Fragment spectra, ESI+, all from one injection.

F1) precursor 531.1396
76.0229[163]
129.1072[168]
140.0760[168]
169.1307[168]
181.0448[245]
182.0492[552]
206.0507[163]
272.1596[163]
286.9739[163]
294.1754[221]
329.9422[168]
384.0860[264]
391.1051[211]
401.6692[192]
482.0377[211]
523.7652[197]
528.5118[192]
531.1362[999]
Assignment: No formula scored well. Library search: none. It comes off at 236 s.

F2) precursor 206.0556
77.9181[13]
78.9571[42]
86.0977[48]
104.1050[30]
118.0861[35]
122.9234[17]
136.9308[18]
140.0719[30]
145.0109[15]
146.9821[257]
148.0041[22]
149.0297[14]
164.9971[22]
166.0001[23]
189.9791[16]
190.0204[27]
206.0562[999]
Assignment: [M+Na]+ of C5H14NO4P, probably Phosphocholine, C[N+](C)(C)CCOP(=O)([O-])O. It comes off at 16 s.
Structure candidates for C5H14NO4P [M+Na]+, most likely first: Phosphocholine, C[N+](C)(C)CCOP(=O)([O-])O: 0.84 | none of these: 0.16
Fragment ions: 78.9571: O3P+ | 146.9821: C2H5NaO4P+ | 206.0562: C5H14NNaO4P+ precursor

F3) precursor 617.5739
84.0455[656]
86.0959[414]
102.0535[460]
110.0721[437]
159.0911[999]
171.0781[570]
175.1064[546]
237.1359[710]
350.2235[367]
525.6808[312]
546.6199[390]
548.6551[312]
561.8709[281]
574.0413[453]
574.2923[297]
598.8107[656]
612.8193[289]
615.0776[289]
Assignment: No formula scored well. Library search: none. It comes off at 297 s.

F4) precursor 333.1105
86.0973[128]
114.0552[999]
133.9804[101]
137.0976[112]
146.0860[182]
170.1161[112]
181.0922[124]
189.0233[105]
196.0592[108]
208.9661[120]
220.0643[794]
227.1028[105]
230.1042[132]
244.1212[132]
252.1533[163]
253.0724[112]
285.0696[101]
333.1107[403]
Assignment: No formula scored well. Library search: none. It comes off at 238 s.

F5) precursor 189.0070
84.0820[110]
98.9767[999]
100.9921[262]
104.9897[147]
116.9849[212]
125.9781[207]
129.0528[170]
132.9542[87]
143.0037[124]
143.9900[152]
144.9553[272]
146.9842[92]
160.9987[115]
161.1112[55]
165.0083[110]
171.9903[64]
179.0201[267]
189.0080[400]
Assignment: Best ion formula, uncertain: C6H6ClN2O3+. A better scan would help confirm this. Much of the strong signal is not assigned to this ion. It comes off at 41 s.

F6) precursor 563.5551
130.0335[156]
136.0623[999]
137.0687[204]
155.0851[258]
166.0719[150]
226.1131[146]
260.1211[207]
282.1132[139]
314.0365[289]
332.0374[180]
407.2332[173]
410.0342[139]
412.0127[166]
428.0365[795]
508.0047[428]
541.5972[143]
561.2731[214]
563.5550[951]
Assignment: No formula scored well. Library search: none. It comes off at 211 s.

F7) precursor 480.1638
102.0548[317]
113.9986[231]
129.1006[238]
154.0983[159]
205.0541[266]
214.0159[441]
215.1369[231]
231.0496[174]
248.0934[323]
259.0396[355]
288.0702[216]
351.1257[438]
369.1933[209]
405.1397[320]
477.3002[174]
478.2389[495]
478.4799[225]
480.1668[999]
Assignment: No formula scored well. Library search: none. It comes off at 252 s.

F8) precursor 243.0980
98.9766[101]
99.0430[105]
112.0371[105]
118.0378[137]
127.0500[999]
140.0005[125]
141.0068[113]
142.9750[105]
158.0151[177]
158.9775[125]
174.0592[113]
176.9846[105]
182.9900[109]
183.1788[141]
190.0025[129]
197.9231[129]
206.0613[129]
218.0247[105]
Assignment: Likely formula C10H14N2O5 ([M+H]+, ion C10H15N2O5+). It comes off at 126 s.

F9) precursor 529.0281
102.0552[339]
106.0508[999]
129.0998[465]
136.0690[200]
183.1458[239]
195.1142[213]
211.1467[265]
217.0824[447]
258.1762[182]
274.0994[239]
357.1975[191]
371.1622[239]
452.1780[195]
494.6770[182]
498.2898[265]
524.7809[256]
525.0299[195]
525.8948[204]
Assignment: No formula scored well. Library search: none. It comes off at 220 s.

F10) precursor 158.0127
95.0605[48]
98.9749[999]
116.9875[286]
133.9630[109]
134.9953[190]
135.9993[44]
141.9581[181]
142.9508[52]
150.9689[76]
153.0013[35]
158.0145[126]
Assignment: Likely calcium adduct ion: CaC4H8NO3+. It comes off at 27 s.

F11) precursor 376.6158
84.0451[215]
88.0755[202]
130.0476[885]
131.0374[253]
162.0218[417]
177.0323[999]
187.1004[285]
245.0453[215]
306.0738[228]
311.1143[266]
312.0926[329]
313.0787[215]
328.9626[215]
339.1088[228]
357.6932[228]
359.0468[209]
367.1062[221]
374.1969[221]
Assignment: No formula scored well. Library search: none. It comes off at 199 s.

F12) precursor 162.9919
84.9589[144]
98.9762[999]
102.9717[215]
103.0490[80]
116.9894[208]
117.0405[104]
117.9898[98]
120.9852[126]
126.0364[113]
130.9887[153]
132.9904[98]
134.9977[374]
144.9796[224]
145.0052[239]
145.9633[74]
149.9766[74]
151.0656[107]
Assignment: Reads as inorganic or metal-containing ion. It comes off at 151 s.

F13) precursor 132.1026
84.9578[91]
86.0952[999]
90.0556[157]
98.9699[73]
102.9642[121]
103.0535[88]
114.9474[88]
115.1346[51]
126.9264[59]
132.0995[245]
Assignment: Composition C6H14NO2+; not identified further. A better scan would help confirm this. It comes off at 55 s.

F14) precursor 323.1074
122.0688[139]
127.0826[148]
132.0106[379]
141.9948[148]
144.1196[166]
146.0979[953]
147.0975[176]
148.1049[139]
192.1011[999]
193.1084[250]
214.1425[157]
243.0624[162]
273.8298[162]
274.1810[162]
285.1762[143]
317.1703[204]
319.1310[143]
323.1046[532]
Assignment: No formula scored well. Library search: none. It comes off at 240 s.

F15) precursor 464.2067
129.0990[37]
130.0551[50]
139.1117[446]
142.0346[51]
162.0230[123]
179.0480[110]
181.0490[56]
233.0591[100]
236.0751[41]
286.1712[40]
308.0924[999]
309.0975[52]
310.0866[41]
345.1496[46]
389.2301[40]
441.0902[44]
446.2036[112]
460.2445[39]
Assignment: [M+H]+ of C19H33N3O8S; probably 4-hydroxynonenal glutathione, CCCCCC(O)C(CC=O)SCC(NC(=O)CCC(N)C(=O)O)C(=O)NCC(=O)O or a near isomer. It comes off at 266 s.
Structure candidates for C19H33N3O8S [M+H]+, most likely first: GSHNA, CCCCCC1OC(O)CC1SCC(NC(=O)CCC(N)C(=O)O)C(=O)NCC(=O)O: 0.30 | 4-hydroxynonenal glutathione, CCCCCC(O)C(CC=O)SCC(NC(=O)CCC(N)C(=O)O)C(=O)NCC(=O)O: 0.24 | none of these: 0.46
Fragment ions: 139.1117: C9H15O+ | 142.0346: C2H8NO6+ | 162.0230: C5H8NO3S+ | 181.0490: C9H9O4+ | 308.0924: C10H18N3O6S+ | 345.1496: C15H25N2O5S+ | 389.2301: C18H33N2O7+

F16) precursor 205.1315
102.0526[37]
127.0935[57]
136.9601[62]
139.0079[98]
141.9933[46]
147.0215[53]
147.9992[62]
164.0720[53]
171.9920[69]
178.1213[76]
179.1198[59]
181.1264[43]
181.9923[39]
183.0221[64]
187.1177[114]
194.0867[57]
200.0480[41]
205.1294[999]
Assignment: Neutral losses: HCN to 178.1213. No formula scored well. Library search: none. It comes off at 298 s.

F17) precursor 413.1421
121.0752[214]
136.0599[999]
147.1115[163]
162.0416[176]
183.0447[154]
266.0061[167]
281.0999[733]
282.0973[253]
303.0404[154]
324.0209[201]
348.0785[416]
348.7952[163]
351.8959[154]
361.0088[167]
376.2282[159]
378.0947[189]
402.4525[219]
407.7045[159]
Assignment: [M+H]+ of C15H20N6O8; best candidate, uncertain: N6-Threonylcarbamoyladenosine, CC(O)C(NC(=O)Nc1ncnc2c1ncn2C1OC(CO)C(O)C1O)C(=O)O. It comes off at 219 s.

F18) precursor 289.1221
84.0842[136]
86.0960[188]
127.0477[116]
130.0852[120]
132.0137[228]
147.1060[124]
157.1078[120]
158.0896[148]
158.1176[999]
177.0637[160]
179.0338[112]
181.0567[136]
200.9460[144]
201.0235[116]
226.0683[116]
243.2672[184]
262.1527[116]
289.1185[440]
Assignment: No formula scored well. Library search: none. It comes off at 212 s.

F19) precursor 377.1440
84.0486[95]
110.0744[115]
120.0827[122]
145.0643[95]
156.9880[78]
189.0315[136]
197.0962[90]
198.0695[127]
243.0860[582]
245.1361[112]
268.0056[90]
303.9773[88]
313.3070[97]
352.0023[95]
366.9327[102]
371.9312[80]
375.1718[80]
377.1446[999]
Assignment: [M+H]+ of C17H20N4O6; best candidate, uncertain: Riboflavin, Cc1cc2nc3c(=O)[nH]c(=O)nc-3n(CC(O)C(O)C(O)CO)c2cc1C. It comes off at 235 s.

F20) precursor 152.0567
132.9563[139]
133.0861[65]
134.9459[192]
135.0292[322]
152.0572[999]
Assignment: Composition C5H6N5O+; not identified further. It comes off at 71 s.

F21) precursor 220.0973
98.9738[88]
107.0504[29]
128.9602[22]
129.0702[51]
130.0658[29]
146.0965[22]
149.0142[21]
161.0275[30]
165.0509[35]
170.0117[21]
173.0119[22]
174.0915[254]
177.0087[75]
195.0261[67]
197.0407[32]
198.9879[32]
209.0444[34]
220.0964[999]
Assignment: Composition C12H14NO3+; not identified further. It comes off at 259 s.

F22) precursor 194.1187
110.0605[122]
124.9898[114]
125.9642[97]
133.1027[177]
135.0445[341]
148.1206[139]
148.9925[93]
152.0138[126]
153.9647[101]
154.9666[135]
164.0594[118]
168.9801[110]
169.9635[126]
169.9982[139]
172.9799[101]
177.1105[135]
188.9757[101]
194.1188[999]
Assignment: Best ion formula, uncertain: C11H16NO2+. A better scan would help confirm this. It comes off at 268 s.

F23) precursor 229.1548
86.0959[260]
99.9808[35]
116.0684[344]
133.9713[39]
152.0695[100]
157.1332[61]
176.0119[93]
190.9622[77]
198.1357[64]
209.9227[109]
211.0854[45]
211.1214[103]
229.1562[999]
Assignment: Composition C11H21N2O3+; not identified further. A better scan would help confirm this. It comes off at 201 s.

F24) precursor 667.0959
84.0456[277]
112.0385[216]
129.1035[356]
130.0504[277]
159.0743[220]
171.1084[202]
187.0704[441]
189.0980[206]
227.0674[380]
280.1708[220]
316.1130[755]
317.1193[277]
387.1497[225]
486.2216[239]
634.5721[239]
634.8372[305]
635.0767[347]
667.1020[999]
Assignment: No formula scored well. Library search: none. It comes off at 250 s.

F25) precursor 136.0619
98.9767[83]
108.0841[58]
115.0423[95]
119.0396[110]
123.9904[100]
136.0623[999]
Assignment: Best ion formula, uncertain: C5H6N5+. It comes off at 206 s.

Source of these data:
Organism: Mus musculus
MS platform: maXis
This injection: health: autism spectrum disorder model
Title: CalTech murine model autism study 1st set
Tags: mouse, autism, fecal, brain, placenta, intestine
